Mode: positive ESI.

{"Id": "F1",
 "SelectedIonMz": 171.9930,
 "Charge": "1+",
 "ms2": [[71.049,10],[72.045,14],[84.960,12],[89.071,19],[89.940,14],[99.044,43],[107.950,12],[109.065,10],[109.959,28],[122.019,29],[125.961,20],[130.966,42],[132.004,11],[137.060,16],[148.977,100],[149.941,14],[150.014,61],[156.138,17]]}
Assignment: Likely inorganic or metal-containing ion. This scan alone may not settle the call. tR 0.8 min.

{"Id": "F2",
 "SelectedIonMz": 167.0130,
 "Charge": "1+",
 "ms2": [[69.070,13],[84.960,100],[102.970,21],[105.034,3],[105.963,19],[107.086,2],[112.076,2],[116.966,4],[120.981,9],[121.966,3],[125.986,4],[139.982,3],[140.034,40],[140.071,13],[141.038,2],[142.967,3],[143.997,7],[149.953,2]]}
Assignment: Likely inorganic or metal-containing ion. This scan alone may not settle the call. tR 0.8 min.

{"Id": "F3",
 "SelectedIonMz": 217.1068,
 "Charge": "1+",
 "ms2": [[55.055,8,"C4H7+"],[83.049,12,"C5H7O+"],[89.060,18,"C4H9O2+"],[101.060,13,"C5H9O2+"],[111.044,61,"C6H7O2+"],[121.065,9,"C8H9O+"],[125.023,9],[129.055,21,"C6H9O3+"],[129.069,17],[130.050,15],[148.061,9],[155.070,97,"C8H11O3+"],[156.074,12],[157.026,47],[173.081,98,"C8H13O4+"],[174.085,11],[194.944,71],[217.108,100,"precursor"]]}
Assignment: Tentatively Lactone G (AA-DEG), O=C1CCCCC(=O)OCCOCCO1 or a related isomer (C10H16O5, [M+H]+). tR 0.8 min.
Ranked candidates for C10H16O5 [M+H]+: Lactone G (AA-DEG), O=C1CCCCC(=O)OCCOCCO1 37% | not listed 63%

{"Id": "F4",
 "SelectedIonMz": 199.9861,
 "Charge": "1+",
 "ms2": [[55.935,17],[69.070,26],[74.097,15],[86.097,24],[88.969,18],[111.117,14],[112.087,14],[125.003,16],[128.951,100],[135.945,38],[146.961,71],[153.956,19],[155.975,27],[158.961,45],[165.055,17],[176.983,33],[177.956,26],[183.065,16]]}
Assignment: Likely inorganic or metal-containing ion. tR 0.9 min.

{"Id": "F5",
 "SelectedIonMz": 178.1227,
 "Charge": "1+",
 "ms2": [[55.935,4],[58.066,17,"C3H8N+"],[59.050,3,"C3H7O+"],[88.968,3],[91.054,10,"C7H7+"],[107.950,2],[113.964,3],[119.049,40,"C8H7O+"],[120.052,3],[125.961,3],[128.951,17],[135.945,8],[146.961,13],[149.023,4],[153.956,6],[155.974,3],[158.961,3],[178.123,100,"precursor"]]}
Assignment: Tentatively trimethyl(phenacyl)azanium, C[N+](C)(C)CC(=O)c1ccccc1 (C11H16NO, [M]+). tR 0.9 min.
Ranked candidates for C11H16NO [M]+: trimethyl(phenacyl)azanium, C[N+](C)(C)CC(=O)c1ccccc1 61% | not listed 39%

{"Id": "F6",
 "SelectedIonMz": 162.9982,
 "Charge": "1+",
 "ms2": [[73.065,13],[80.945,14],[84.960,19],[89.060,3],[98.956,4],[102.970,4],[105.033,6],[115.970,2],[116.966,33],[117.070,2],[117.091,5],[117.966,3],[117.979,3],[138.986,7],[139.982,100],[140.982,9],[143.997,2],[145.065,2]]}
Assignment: Likely inorganic or metal-containing ion. tR 0.9 min.

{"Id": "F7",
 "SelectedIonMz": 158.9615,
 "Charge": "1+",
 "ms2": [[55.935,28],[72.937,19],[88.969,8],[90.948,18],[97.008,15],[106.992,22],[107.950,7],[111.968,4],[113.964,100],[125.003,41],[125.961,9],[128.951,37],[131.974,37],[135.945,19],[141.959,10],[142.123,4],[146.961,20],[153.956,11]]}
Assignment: Likely inorganic or metal-containing ion. tR 0.9 min.

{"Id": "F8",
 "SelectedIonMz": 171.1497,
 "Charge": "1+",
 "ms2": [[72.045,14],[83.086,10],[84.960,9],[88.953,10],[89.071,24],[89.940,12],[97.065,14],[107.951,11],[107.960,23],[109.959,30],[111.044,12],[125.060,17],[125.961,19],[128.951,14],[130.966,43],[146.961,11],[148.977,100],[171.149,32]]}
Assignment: Best ion formula, uncertain: C9H19N2O+. Some main peaks are unassigned, so the spectrum may be mixed. tR 0.9 min.

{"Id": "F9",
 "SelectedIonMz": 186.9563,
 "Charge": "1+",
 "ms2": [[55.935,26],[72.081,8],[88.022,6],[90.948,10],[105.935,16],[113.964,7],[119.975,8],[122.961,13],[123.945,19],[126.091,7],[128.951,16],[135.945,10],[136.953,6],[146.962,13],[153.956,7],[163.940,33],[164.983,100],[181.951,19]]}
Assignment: Likely inorganic or metal-containing ion. tR 0.9 min.

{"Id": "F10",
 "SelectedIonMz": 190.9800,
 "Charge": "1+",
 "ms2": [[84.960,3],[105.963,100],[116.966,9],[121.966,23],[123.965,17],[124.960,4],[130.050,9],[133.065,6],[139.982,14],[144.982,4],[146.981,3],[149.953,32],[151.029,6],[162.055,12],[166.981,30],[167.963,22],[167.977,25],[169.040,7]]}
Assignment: Likely inorganic or metal-containing ion. tR 0.9 min.

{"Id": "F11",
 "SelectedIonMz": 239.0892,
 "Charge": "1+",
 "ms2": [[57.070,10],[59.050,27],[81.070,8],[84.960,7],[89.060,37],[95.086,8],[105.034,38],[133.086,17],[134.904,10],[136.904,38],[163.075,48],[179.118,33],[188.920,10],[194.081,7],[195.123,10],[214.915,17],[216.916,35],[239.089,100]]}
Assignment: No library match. Formula: undetermined. Low-mass fragments fit 95.086 C7H11+, 89.060 C4H9O2+, 81.070 C6H9+, 59.050 C3H7O+, 57.070 C4H9+. Often a marker: 89.060 (polyethylene glycol unit); isomers are possible. tR 0.9 min.

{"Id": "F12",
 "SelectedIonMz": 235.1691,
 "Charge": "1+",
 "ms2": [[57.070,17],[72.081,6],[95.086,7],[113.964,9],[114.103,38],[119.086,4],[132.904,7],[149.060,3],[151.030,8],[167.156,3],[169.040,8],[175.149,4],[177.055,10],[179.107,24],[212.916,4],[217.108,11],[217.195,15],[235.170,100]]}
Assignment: C15H23O2+; most likely C15H22O2 as [M+H]+. No structure assigned. tR 1.0 min.

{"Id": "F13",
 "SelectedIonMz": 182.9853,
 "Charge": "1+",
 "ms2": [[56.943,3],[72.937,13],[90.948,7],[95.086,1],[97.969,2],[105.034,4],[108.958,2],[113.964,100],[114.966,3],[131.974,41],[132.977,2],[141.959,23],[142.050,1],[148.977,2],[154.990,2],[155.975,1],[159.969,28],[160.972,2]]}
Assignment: Likely inorganic or metal-containing ion. tR 1.0 min.

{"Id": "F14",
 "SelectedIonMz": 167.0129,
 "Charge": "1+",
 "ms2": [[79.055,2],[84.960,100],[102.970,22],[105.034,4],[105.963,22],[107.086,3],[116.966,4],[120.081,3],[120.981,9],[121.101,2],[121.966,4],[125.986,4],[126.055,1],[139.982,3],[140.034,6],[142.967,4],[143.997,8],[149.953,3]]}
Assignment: Likely inorganic or metal-containing ion. tR 1.0 min.

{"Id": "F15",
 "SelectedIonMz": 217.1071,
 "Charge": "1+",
 "ms2": [[55.055,11,"C4H7+"],[69.070,7,"C5H9+"],[83.050,17,"C5H7O+"],[89.060,16,"C4H9O2+"],[101.060,21,"C5H9O2+"],[111.044,59,"C6H7O2+"],[120.081,4],[129.055,22,"C6H9O3+"],[129.070,21],[155.070,92,"C8H11O3+"],[157.026,62],[158.029,11],[173.081,95,"C8H13O4+"],[174.085,12],[193.947,5],[194.944,85],[199.097,13,"C10H15O4+"],[217.107,100,"precursor"]]}
Assignment: Tentatively Lactone G (AA-DEG), O=C1CCCCC(=O)OCCOCCO1 or a related isomer (C10H16O5, [M+H]+). tR 1.0 min.
Ranked candidates for C10H16O5 [M+H]+: Lactone G (AA-DEG), O=C1CCCCC(=O)OCCOCCO1 46% | not listed 54%

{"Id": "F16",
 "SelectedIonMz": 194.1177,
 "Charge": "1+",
 "ms2": [[58.066,14,"C3H8N+"],[70.065,5,"C4H8N+"],[89.060,4],[107.086,2,"C8H11+"],[107.960,12],[108.961,4],[109.959,13],[121.101,2,"C9H13+"],[135.044,41,"C8H7O2+"],[136.048,4],[151.950,4],[153.949,4],[169.960,2],[170.974,4],[171.959,3],[177.164,6],[178.123,4],[194.118,100,"precursor"]]}
Assignment: C11H16NO2+; most likely C11H15NO2 as [M+H]+. No structure assigned. tR 1.0 min.

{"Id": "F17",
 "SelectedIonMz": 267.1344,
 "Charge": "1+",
 "ms2": [[55.055,17,"C4H7+"],[57.070,4,"C4H9+"],[74.060,15,"C3H8NO+"],[81.070,6,"C6H9+"],[84.081,7,"C5H10N+"],[84.960,6],[86.097,6,"C5H12N+"],[89.060,5,"C4H9O2+"],[98.984,9],[101.060,22,"C5H9O2+"],[120.081,8,"C8H10N+"],[121.065,4,"C8H9O+"],[136.062,6],[167.082,89,"C8H11N2O2+"],[220.907,8],[245.033,5],[248.901,4],[267.134,100,"precursor"]]}
Assignment: Best ion formula, uncertain: C13H19N2O4+. tR 1.0 min.

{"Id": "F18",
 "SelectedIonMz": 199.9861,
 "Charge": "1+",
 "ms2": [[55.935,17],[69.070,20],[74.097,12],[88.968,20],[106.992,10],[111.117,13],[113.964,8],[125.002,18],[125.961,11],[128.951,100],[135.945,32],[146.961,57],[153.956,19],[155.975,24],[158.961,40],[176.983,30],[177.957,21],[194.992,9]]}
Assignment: Likely inorganic or metal-containing ion. tR 1.0 min.

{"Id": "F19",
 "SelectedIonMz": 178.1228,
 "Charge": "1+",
 "ms2": [[55.935,5],[58.066,18,"C3H8N+"],[59.050,3,"C3H7O+"],[88.968,4],[90.948,2],[91.054,9,"C7H7+"],[113.964,2],[119.049,39,"C8H7O+"],[120.053,3],[125.961,3],[128.951,16],[135.945,6],[146.961,11],[149.024,4],[153.956,4],[155.974,2],[158.961,3],[178.123,100,"precursor"]]}
Assignment: Tentatively trimethyl(phenacyl)azanium, C[N+](C)(C)CC(=O)c1ccccc1 (C11H16NO, [M]+). tR 1.0 min.
Ranked candidates for C11H16NO [M]+: trimethyl(phenacyl)azanium, C[N+](C)(C)CC(=O)c1ccccc1 62% | not listed 38%

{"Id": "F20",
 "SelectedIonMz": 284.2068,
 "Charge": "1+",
 "ms2": [[57.071,11,"C4H9+"],[69.070,8,"C5H9+"],[71.086,20,"C5H11+"],[84.081,6],[85.101,7,"C6H13+"],[89.060,81,"C4H9O2+"],[95.086,8,"C7H11+"],[101.060,5,"C5H9O2+"],[133.086,53,"C6H13O3+"],[149.096,7,"C10H13O+"],[171.118,5],[183.114,7],[220.906,7],[230.124,5],[239.149,100,"C10H23O6+"],[240.153,10]]}
Assignment: Tentatively 3,6,9,12,15-Pentaoxaheptadecan-1-ol, CCOCCOCCOCCOCCOCCO (C12H26O6, [M+NH4]+). Class: Organooxygen compounds. tR 1.0 min.
Ranked candidates for C12H26O6 [M+NH4]+: 3,6,9,12,15-Pentaoxaheptadecan-1-ol, CCOCCOCCOCCOCCOCCO 52% | not listed 48%

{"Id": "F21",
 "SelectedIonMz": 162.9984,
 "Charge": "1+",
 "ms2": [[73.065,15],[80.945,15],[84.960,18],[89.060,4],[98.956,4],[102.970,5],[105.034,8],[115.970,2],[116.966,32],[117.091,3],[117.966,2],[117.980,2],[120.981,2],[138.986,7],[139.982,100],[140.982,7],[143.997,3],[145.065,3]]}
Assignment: Likely inorganic or metal-containing ion. tR 1.1 min.

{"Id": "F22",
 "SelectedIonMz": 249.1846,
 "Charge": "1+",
 "ms2": [[84.960,13],[101.060,5,"C5H9O2+"],[114.103,6],[118.078,6],[150.068,27,"C9H10O2+•"],[160.126,10],[161.096,100,"C11H13O+"],[162.099,13],[176.120,8],[192.911,13],[208.944,18],[210.921,6],[220.906,6],[224.927,7],[226.923,16],[226.955,29],[232.072,16],[249.185,12,"precursor"]]}
Assignment: C16H25O2+; most likely C16H24O2 as [M+H]+. No structure assigned. tR 1.1 min.

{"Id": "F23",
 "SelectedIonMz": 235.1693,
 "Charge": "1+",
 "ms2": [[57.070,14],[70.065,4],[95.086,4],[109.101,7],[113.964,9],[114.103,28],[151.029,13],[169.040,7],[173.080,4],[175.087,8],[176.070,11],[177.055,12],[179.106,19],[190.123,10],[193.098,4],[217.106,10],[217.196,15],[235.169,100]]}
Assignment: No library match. Formula: undetermined. Losses from the precursor: C4H8 to 179.106. Low-mass fragments fit 109.101 C8H13+, 95.086 C7H11+, 70.065 C4H8N+, 57.070 C4H9+. tR 1.1 min.

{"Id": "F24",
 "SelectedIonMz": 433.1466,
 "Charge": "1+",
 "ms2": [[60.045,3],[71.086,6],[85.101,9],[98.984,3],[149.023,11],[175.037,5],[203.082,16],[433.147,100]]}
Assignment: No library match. Formula: undetermined. Low-mass fragments fit 85.101 C6H13+, 71.086 C5H11+, 60.045 C2H6NO+. tR 1.1 min.

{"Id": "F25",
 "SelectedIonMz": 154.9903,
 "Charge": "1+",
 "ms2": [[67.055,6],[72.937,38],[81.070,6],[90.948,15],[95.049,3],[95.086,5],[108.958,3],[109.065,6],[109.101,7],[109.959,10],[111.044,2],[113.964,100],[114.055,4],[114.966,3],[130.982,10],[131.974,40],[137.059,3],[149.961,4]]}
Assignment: Likely inorganic or metal-containing ion. tR 1.1 min.

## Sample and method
Organism: Rattus norvegicus
Instrument: Q Exactive
Preparation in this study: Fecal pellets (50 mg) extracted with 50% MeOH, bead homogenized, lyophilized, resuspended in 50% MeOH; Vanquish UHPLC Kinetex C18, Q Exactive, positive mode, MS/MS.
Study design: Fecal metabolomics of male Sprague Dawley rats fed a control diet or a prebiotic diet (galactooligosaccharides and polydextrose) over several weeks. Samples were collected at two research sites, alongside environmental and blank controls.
Sample: material: feces
Dataset: ONR RatStudy
Accession: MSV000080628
